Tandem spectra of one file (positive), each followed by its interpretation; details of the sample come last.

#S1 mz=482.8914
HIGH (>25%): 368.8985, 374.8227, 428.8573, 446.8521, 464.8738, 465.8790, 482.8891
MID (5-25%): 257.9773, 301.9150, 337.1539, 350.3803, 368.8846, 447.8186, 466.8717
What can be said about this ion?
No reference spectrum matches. No formula scored well. Neutral losses: 3 H2O to 428.8573. Elutes at 101 s.

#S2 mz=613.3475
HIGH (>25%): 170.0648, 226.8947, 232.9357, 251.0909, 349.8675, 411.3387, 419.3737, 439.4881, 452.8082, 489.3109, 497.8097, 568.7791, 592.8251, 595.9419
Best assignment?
Best ion formula, uncertain: C26H54NaO14+. This ion alone may not settle the call. Some main peaks are unassigned, so the spectrum may be mixed. Elutes at 180 s.

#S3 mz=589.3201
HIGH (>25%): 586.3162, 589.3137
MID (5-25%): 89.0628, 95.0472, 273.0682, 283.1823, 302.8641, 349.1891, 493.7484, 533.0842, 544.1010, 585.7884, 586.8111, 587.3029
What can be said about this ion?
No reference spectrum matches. No formula scored well. Elutes at 200 s.

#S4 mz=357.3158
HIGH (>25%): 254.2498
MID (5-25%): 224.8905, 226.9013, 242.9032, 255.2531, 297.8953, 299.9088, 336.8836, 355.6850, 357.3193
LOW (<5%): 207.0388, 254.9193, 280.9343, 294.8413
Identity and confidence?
Best ion formula, uncertain: C20H41N2O3+. This scan alone may not settle the call. Elutes at 297 s.
Peak formulas, by exact mass: 254.2498 = C16H32NO+
Structure candidates for C20H40N2O3 [M+H]+, most likely first: carboxymethyl-dimethyl-[3-(tridecanoylamino)propyl]azanium, CCCCCCCCCCCCC(=O)NCCC[N+](C)(C)CC(=O)[O-] 0.36; other 0.64

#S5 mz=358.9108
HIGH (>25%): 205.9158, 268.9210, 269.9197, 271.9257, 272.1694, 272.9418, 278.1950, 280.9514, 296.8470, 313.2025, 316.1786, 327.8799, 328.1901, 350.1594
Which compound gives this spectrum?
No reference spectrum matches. No formula scored well. Elutes at 311 s.

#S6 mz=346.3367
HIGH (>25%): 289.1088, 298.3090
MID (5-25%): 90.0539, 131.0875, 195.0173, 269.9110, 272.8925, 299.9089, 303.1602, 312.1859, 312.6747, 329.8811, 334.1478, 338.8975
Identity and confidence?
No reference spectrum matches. No formula scored well. Elutes at 353 s.

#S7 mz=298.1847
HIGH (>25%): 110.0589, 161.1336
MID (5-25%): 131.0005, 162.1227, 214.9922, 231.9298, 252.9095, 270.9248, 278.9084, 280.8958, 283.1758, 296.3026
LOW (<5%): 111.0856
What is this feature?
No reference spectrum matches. Ranked ion formulas (unconfirmed): C16H28NO2S+, score 0.12; C12H28NO7+, score 0.09. Elutes at 358 s.

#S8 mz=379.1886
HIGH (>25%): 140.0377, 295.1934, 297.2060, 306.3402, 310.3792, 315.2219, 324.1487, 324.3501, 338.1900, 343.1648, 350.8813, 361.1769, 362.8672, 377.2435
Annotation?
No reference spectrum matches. No formula scored well. Neutral losses: H2O to 361.1769, 2 H2O to 343.1648. Elutes at 383 s.

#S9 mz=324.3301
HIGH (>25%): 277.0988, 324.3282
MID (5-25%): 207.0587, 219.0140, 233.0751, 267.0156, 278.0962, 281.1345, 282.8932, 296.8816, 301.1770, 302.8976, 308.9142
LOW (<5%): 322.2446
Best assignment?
Best ion formula, uncertain: C21H42NO+. May be an in-source fragment. Elutes at 388 s.

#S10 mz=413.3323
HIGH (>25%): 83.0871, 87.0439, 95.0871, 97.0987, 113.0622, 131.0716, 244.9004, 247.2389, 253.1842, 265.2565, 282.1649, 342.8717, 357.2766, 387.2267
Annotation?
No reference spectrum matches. No formula scored well. Elutes at 421 s.

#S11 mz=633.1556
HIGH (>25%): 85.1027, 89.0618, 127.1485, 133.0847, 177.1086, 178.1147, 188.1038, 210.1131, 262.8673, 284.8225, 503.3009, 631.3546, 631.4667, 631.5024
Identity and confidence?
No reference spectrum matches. No formula scored well. Elutes at 492 s.

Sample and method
Organism or sample type: Homo sapiens
Acquired on: maXis
Study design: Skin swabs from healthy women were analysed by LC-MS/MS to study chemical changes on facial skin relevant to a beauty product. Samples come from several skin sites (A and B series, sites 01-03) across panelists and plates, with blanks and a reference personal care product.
Run details: material: facial skin swab; method: C18 reverse phase, ESI positive, maXis; extract: ethanol-water 1:1; clinical group: healthy
Data set: Shiseido skin samples
Keywords: skin, beauty products
MassIVE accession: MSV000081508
